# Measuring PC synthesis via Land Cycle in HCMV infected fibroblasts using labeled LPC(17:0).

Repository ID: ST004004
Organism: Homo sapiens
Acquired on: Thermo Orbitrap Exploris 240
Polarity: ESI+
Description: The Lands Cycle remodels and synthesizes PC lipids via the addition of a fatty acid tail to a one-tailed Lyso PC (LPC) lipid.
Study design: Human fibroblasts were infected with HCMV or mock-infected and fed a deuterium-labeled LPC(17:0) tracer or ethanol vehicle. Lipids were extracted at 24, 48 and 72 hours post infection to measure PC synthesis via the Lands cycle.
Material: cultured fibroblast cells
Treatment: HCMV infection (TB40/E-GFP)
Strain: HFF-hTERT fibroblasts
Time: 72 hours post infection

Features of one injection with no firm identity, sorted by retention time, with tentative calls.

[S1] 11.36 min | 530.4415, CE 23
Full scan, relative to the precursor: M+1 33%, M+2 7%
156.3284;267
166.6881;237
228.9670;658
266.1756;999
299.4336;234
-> Composition C30H60NO6+; not identified further. This scan alone may not settle the call.

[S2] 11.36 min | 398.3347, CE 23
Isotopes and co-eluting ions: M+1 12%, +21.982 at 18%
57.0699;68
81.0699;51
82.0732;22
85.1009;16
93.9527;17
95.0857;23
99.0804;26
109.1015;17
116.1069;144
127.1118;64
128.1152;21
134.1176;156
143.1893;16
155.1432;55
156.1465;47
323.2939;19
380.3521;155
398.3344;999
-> Composition C24H45O4+; not identified further. The selected precursor is its M+1 isotope peak.

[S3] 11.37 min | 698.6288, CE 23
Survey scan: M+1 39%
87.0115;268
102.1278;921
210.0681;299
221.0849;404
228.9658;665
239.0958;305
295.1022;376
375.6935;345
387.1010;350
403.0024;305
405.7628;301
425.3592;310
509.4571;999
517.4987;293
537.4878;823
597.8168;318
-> Ion formula probably C42H84NO6+.
